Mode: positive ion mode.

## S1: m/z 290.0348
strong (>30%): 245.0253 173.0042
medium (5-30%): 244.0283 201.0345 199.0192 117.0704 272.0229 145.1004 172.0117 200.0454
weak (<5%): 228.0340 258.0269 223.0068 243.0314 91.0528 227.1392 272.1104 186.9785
Mass differences fit CH2O2 to 244.0283.

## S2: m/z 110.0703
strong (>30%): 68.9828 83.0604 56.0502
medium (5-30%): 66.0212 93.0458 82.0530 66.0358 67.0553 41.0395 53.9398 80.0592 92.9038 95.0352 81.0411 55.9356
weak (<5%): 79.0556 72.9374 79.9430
Ion C5H8N3+, likely [M+H]+ of C5H7N3; structure open. Confidence 0.93.
Annotated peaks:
m/z 41.0395 C3H5+ loss of C2H3N3
m/z 56.0502 C3H6N+ loss of C2H2N2
m/z 66.0212 C3H2N2+•
m/z 83.0604 C4H7N2+ loss of HCN
m/z 93.0458 C5H5N2+ loss of NH3
Candidates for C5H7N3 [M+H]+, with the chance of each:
2-(1H-imidazol-5-yl)ethenamine, NC=Cc1cnc[nH]1, p=0.13
3,4-diaminopyridine, N=c1cc[nH]cc1N, p=0.05
none of these, p=0.82

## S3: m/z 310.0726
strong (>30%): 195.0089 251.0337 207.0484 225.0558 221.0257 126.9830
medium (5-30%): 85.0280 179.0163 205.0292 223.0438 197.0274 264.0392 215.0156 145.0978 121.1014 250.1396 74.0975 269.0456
Ranked ion formulas (unconfirmed): C14H13FNO6+ (77% of fragment height); C12H17NNaO5S+ (92% of fragment height). Low-mass fragments fit 121.1014 C9H13+, 85.0280 C4H5O2+, 74.0975 C4H12N+.

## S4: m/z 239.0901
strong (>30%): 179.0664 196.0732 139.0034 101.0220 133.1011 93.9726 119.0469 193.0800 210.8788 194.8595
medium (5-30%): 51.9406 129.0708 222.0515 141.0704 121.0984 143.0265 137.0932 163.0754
Low-mass fragments fit 141.0704 C11H9+, 133.1011 C10H13+, 129.0708 C10H9+.

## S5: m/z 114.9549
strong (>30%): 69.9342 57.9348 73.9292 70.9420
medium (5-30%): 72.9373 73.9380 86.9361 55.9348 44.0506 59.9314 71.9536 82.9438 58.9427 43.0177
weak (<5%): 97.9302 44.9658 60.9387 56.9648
Likely inorganic or metal-containing ion. Confidence 0.80.

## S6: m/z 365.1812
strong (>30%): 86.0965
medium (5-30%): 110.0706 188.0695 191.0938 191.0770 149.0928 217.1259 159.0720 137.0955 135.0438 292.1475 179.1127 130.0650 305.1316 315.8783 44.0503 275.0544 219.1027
Low-mass fragments fit 130.0650 C9H8N+, 110.0706 C5H8N3+, 86.0965 C5H12N+, 44.0503 C2H6N+. Commonly read as 110.0706 (histidine immonium), 86.0965 (leucine or isoleucine immonium), though other structures fit.

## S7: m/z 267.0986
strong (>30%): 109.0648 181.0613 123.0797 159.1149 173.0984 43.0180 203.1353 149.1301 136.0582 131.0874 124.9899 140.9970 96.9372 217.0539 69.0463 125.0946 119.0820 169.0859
Low-mass fragments fit 43.0180 C2H3O+.

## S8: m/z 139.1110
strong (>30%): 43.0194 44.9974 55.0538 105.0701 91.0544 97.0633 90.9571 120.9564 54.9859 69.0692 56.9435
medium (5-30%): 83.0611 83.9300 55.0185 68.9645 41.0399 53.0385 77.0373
Ion formula probably C9H15O+. Much of the strong signal is not assigned to this ion.

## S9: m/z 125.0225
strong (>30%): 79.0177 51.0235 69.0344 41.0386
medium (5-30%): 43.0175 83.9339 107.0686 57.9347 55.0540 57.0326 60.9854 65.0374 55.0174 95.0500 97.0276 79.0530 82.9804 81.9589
Ion formula probably C6H5O3+. Confidence 0.85.
Annotated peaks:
m/z 41.0386 C3H5+ loss of C3O3
m/z 43.0175 C2H3O+ loss of C4H2O2
m/z 51.0235 C4H3+ loss of C2H2O3
m/z 55.0174 C3H3O+ loss of C3H2O2
m/z 69.0344 C4H5O+ loss of C2O2
m/z 79.0177 C5H3O+ loss of CH2O2
m/z 97.0276 C5H5O2+ loss of CO
Candidates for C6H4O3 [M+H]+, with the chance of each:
2,5-Furandicarboxaldehyde, O=Cc1ccc(C=O)o1, p=0.23
none of these, p=0.77

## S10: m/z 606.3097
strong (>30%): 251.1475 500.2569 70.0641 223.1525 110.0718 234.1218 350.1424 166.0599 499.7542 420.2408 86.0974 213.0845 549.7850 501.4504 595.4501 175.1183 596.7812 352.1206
Low-mass fragments fit 86.0974 C5H12N+, 70.0641 C4H8N+. Commonly read as 86.0974 (leucine or isoleucine immonium), 70.0641 (proline immonium), though other structures fit.

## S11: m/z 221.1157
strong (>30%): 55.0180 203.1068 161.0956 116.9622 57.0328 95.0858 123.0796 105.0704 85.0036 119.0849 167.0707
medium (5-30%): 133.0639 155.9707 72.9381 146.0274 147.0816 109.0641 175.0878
Ion formula probably C13H17O3+. Confidence 0.57.
Annotated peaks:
m/z 55.0180 C3H3O+
m/z 57.0328 C3H5O+
m/z 95.0858 C7H11+
m/z 105.0704 C8H9+
m/z 109.0641 C7H9O+
m/z 119.0849 C9H11+
m/z 123.0796 C8H11O+ loss of C5H6O2
m/z 133.0639 C9H9O+ loss of C4H8O2
m/z 161.0956 C11H13O+ loss of C2H4O2
m/z 167.0707 C9H11O3+ loss of C4H6
m/z 203.1068 C13H15O2+ loss of H2O

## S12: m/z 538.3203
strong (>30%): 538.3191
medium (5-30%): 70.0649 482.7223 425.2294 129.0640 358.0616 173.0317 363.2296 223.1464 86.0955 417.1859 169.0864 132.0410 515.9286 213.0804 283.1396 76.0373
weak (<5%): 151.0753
Low-mass fragments fit 86.0955 C5H12N+, 70.0649 C4H8N+. Commonly read as 86.0955 (leucine or isoleucine immonium), 70.0649 (proline immonium), though other structures fit.

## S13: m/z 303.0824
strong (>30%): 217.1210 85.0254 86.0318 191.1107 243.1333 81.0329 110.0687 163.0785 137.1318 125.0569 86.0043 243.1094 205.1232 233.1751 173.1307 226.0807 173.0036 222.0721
No confident match or formula.

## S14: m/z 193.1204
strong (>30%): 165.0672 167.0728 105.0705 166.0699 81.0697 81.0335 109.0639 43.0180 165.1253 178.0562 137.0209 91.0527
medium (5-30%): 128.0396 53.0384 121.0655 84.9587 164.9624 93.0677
Mass differences fit CO to 165.1253. Low-mass fragments fit 121.0655 C8H9O+, 81.0697 C6H9+, 53.0384 C4H5+, 43.0180 C2H3O+.

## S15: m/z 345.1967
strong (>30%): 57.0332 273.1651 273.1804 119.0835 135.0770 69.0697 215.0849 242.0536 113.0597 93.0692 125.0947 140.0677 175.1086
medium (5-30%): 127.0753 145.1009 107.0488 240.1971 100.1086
Low-mass fragments fit 145.1009 C11H13+, 93.0692 C7H9+, 69.0697 C5H9+, 57.0332 C3H5O+.

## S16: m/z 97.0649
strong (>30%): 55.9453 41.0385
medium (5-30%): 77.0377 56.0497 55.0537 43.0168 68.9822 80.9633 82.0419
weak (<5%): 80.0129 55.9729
Ion formula probably C6H9O+. Much of the strong signal is not assigned to this ion.

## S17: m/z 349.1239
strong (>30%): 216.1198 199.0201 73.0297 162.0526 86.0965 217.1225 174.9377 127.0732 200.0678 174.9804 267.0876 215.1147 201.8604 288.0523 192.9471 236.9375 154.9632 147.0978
Low-mass fragments fit 86.0965 C5H12N+. Commonly read as 86.0965 (leucine or isoleucine immonium), though other structures fit.

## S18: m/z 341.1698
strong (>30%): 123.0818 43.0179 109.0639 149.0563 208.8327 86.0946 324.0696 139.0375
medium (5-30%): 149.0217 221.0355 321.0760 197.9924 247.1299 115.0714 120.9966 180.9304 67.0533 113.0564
Low-mass fragments fit 43.0179 C2H3O+.

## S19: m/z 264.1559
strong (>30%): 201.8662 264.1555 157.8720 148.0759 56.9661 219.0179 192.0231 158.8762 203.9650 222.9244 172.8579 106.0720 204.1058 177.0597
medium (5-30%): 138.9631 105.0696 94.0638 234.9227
Unassigned.

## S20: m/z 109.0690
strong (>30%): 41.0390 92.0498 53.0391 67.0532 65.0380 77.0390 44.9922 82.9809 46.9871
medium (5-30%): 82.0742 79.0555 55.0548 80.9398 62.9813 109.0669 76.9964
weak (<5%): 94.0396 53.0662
No annotation.

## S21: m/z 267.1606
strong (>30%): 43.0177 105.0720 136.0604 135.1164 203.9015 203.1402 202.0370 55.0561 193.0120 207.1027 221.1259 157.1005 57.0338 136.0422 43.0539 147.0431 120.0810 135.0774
Low-mass fragments fit 135.1164 C10H15+, 120.0810 C8H10N+, 57.0338 C3H5O+, 43.0539 C3H7+, 43.0177 C2H3O+. Commonly read as 120.0810 (phenylalanine immonium), though other structures fit.

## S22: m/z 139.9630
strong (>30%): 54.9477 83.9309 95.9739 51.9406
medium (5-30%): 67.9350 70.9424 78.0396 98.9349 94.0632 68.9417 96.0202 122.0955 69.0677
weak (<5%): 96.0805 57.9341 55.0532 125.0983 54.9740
Likely inorganic or metal-containing ion. Confidence 0.80.

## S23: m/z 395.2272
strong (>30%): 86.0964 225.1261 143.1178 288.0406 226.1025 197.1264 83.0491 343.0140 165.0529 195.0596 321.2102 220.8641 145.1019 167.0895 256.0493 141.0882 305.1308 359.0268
Low-mass fragments fit 145.1019 C11H13+, 86.0964 C5H12N+. Commonly read as 86.0964 (leucine or isoleucine immonium), though other structures fit.

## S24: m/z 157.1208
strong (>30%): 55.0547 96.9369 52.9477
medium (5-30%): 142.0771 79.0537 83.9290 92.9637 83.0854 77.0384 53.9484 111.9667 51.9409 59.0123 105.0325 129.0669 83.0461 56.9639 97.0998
Low-mass fragments fit 97.0998 C7H13+, 83.0854 C6H11+, 59.0123 C2H3O2+.

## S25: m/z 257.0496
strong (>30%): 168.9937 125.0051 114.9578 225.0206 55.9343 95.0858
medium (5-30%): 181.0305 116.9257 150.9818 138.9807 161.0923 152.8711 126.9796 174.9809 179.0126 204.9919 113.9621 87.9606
Low-mass fragments fit 95.0858 C7H11+.

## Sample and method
Organism: Homo sapiens
Acquired on: 6545 Q-TOF LC/MS
Project: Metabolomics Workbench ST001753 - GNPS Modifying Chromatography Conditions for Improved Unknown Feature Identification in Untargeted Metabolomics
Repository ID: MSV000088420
